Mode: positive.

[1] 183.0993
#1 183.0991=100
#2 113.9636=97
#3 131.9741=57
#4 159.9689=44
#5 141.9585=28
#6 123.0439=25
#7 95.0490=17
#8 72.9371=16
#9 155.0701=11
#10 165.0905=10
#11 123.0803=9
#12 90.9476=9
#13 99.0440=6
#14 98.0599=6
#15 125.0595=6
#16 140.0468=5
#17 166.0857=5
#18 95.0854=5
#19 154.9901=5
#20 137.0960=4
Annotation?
Ion formula probably C6H11N6O+. A better scan would help confirm this. Much of the strong signal is not assigned to this ion. It comes off at 44 s.

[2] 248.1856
#1 124.0869=100
#2 224.9269=86
#3 195.1011=77
#4 167.1064=76 "C10H15O2+ loss of C2H11NO2"
#5 207.0618=70
#6 185.1165=65 "C10H17O3+ loss of C2H9NO"
#7 216.0927=52
#8 109.0646=50 "C7H9O+"
#9 153.0912=49 "C9H13O2+ loss of C3H13NO2"
#10 95.0856=44 "C7H11+"
#11 213.1126=43
#12 155.1069=40 "C9H15O2+ loss of C3H11NO2"
#13 127.0751=40 "C7H11O2+"
#14 99.0443=39 "C5H7O2+"
#15 125.0600=35 "C7H9O2+"
#16 213.0763=34
#17 204.0808=32
#18 184.0972=31
#19 107.0855=30 "C8H11+"
#20 85.0647=29 "C5H9O+"
#21 97.0649=29 "C6H9O+"
#22 86.0600=27
#23 111.0805=27 "C7H11O+"
#24 103.0391=27 "C4H7O3+"
#25 95.0491=27 "C6H7O+"
#26 151.0759=26
#27 248.1860=26 "precursor"
#28 177.0907=25
Best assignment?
Ion formula probably C12H26NO4+. It comes off at 44 s.

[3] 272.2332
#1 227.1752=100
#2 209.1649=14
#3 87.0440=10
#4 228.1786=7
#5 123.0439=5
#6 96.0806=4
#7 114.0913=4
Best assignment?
Mass differences fit C2H7N to 227.1752. Low-mass fragments fit 87.0440 C4H7O2+. Tentative formulas, best first: C14H30N3O2+, score 0.33. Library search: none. It comes off at 45 s.

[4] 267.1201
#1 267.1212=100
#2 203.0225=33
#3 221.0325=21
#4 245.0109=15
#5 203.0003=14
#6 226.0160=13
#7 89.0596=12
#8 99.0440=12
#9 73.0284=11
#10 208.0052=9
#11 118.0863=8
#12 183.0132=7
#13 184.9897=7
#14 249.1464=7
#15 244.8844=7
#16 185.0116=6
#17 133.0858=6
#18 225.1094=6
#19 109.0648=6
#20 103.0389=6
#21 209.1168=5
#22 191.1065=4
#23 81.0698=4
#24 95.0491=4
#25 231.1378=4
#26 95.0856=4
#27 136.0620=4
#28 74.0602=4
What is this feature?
Ion formula probably C12H20NaO5+. A better scan would help confirm this. It comes off at 45 s.

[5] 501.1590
#1 501.1576=100 "precursor"
#2 137.0596=30 "C8H9O2+"
#3 317.0831=2 "C11H18NaO9+"
#4 138.0626=2
#5 438.3267=2
#6 474.8152=1
Identity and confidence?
Tentatively Kelampayoside A, COc1cc(OC2OC(COC3OCC(O)(CO)C3O)C(O)C(O)C2O)cc(OC)c1OC or a related isomer (C20H30O13, [M+Na]+). It comes off at 48 s.
Structure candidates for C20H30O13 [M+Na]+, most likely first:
  Kelampayoside A, COc1cc(OC2OC(COC3OCC(O)(CO)C3O)C(O)C(O)C2O)cc(OC)c1OC (0.10)
  COc1cc(OC2OC(COC3OCC(O)C(O)C3O)C(O)C(O)C2O)cc(OC)c1OC (0.05)
  something else (0.85)

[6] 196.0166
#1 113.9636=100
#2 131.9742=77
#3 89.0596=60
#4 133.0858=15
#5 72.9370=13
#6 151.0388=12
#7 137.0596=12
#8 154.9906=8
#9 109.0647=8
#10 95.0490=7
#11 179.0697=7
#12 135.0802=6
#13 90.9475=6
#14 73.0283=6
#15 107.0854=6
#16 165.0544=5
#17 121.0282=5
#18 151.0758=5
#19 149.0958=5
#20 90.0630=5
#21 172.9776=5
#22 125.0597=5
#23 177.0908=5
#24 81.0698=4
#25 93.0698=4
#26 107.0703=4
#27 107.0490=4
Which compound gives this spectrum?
Reads as iron adduct ion (FeC6H10N3O+). It comes off at 49 s.

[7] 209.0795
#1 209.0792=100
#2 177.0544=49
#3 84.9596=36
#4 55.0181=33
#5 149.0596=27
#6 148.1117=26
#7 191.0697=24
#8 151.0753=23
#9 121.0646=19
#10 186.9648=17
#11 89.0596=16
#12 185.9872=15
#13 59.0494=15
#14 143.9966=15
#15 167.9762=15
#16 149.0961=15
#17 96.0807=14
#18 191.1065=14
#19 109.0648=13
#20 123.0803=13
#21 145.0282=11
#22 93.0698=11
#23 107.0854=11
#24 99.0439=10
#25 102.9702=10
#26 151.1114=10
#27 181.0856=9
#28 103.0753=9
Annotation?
Mass differences fit H2O to 191.0697, CH4O to 177.0544, C2H4O2 to 149.0596, C3H2O3 to 123.0803. Low-mass fragments fit 149.0961 C10H13O+, 123.0803 C8H11O+, 121.0646 C8H9O+, 109.0648 C7H9O+, 107.0854 C8H11+, 103.0753 C5H11O2+, 99.0439 C5H7O2+, 93.0698 C7H9+, 89.0596 C4H9O2+, 59.0494 C3H7O+, 55.0181 C3H3O+. Often a marker: 89.0596 (polyethylene glycol unit); isomers are possible. No confident formula. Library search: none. It comes off at 50 s.

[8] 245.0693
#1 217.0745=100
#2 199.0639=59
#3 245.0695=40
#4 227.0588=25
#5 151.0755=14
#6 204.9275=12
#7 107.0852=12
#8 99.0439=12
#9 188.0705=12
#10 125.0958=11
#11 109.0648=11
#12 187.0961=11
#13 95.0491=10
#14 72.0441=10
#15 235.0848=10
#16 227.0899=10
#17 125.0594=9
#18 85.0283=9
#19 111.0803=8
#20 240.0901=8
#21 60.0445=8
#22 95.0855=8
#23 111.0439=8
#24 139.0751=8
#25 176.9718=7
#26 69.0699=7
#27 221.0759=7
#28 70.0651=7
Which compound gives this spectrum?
Likely metal adduct ion. A better scan would help confirm this. It comes off at 52 s.

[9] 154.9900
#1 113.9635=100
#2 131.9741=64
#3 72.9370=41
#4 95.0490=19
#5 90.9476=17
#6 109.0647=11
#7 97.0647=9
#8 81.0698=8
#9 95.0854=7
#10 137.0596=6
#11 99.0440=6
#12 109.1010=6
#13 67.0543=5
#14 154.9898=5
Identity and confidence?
Reads as iron adduct ion (FeC4H7N2O+). It comes off at 52 s.

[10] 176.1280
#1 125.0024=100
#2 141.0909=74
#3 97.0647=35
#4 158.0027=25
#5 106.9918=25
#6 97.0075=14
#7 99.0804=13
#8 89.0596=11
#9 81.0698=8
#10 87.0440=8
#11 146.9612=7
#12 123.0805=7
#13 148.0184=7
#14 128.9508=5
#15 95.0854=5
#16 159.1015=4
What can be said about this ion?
C8H18NO3+; most likely C8H14O3 as [M+NH4]+. No structure assigned. Much of the strong signal is not assigned to this ion. It comes off at 54 s.

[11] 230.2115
#1 230.2112=100 "precursor"
#2 130.1226=34 "C7H16NO+"
#3 72.0807=23 "C4H10N+"
#4 90.0912=23 "C4H12NO+"
#5 86.0963=13 "C5H12N+"
#6 116.0705=12 "C5H10NO2+"
#7 107.0854=7 "C8H11+"
#8 97.0648=6 "C6H9O+"
#9 95.0853=5 "C7H11+"
#10 85.0647=4 "C5H9O+"
#11 84.0442=4 "C4H6NO+"
#12 195.0647=4
#13 111.0803=4 "C7H11O+"
#14 184.1173=4
#15 125.0959=3 "C8H13O+"
#16 213.0714=3
#17 83.0855=3 "C6H11+"
#18 195.1017=3
#19 81.0698=3 "C6H9+"
#20 177.0336=3
#21 173.0389=3
#22 175.0182=3
#23 141.0545=3
#24 139.0754=3
#25 159.0228=3
#26 167.1063=3
#27 55.0545=2 "C4H7+"
#28 153.0907=2
Identity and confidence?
C13H28NO2+; most likely C13H27NO2 as [M+H]+. No structure assigned. It comes off at 55 s.

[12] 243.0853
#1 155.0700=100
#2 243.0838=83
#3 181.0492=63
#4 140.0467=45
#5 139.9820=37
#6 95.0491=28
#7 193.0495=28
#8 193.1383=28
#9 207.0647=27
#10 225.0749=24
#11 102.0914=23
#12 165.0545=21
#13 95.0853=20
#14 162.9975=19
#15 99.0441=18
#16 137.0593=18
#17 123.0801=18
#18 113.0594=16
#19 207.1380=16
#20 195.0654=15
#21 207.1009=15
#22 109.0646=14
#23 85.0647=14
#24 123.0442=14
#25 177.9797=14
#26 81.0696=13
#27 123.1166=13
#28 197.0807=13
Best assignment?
Mass differences fit H2O to 225.0749, 2 H2O to 207.0647, CH2O2 to 197.0807. Low-mass fragments fit 155.0700 C8H11O3+, 123.0801 C8H11O+, 123.0442 C7H7O2+, 113.0594 C6H9O2+, 109.0646 C7H9O+, 99.0441 C5H7O2+, 95.0853 C7H11+, 95.0491 C6H7O+, 85.0647 C5H9O+, 81.0696 C6H9+. No confident formula. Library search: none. It comes off at 56 s.

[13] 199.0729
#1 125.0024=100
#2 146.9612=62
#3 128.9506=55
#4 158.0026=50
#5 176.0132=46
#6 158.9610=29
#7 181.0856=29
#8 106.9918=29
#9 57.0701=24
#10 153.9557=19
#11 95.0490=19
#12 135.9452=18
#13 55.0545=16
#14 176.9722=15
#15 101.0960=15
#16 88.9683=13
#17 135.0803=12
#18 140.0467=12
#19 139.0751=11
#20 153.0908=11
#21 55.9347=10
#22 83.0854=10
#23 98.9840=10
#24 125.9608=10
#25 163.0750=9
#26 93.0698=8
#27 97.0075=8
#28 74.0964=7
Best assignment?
Ion formula probably C6H16O5P+. Possibly formed in the source. Much of the strong signal is not assigned to this ion. It comes off at 58 s.

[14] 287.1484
#1 113.0596=100 "C6H9O2+"
#2 87.0440=12 "C4H7O2+"
#3 182.1539=8
#4 69.0335=8 "C4H5O+"
#5 245.0691=7
#6 217.0736=5
#7 184.1690=4
Which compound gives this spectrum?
[M+H]+ of C14H22O6; best candidate, uncertain: C=C(C)C(=O)OCCOCCOCCOC(=O)C(=C)C. It comes off at 58 s.
Structure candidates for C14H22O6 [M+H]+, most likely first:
  C=C(C)C(=O)OCCOCCOCCOC(=O)C(=C)C (0.52)
  something else (0.48)

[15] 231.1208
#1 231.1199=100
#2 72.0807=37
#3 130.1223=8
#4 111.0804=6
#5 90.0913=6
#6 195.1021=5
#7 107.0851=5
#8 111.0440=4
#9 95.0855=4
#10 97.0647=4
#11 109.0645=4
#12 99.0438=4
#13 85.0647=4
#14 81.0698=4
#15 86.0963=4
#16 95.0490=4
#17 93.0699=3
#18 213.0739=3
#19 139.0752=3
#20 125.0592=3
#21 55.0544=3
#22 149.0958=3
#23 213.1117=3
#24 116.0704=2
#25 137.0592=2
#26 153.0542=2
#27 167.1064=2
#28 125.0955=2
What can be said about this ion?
Ion formula probably C9H20NaO5+. Another ion of the same compound would help confirm this. It comes off at 58 s.

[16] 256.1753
#1 89.0596=100 "C4H9O2+"
#2 239.1486=79 "C10H23O6+ loss of NH3"
#3 133.0858=62 "C6H13O3+"
#4 177.1118=9 "C8H17O4+ loss of C2H9NO2"
#5 111.0805=9 "C7H11O+"
#6 151.0965=7 "C6H15O4+"
#7 95.0854=5 "C7H11+"
#8 240.1521=4
What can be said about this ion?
[M+NH4]+ of C10H22O6; best candidate, uncertain: pentaethylene glycol, OCCOCCOCCOCCOCCO. It comes off at 58 s.
Structure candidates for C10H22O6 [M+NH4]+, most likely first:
  pentaethylene glycol, OCCOCCOCCOCCOCCO (0.63)
  something else (0.37)

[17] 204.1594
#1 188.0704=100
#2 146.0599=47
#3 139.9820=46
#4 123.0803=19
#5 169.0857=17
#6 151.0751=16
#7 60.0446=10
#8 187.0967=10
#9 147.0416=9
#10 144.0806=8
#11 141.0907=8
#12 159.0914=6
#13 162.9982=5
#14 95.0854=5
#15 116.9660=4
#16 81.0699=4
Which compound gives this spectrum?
Ion formula probably C10H22NO3+. A better scan would help confirm this. Much of the strong signal is not assigned to this ion. It comes off at 59 s.

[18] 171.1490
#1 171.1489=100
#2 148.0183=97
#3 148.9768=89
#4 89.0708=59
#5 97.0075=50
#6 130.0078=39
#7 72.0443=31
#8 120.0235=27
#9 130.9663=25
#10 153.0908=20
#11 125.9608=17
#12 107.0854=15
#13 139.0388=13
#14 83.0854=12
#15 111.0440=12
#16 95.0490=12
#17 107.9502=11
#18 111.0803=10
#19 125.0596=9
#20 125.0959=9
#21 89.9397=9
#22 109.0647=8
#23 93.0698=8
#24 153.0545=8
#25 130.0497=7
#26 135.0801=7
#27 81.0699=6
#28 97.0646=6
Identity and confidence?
Ion formula probably C9H19N2O+. A better scan would help confirm this. Much of the strong signal is not assigned to this ion. It comes off at 59 s.

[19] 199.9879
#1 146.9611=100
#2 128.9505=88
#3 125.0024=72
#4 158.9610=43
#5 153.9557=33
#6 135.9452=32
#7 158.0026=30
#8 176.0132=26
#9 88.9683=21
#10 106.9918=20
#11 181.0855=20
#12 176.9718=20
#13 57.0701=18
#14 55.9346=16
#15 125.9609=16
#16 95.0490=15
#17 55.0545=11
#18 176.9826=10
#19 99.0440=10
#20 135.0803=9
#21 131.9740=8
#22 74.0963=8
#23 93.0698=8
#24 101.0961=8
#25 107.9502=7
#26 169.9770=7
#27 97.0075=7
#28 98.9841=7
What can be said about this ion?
Reads as iron adduct ion (FeC5H8N2O3+). It comes off at 60 s.

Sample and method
Source given for the study: built environment
Instrument: Q Exactive
Preparation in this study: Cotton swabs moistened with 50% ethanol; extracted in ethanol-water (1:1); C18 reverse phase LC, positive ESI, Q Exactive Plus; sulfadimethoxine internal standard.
Method: C18 positive ESI Q Exactive Plus
Material: metal surface swab
Extract: 50% ethanol
Surface location: floor_addIfOfficeOrLab
Setting: teaching building
Study: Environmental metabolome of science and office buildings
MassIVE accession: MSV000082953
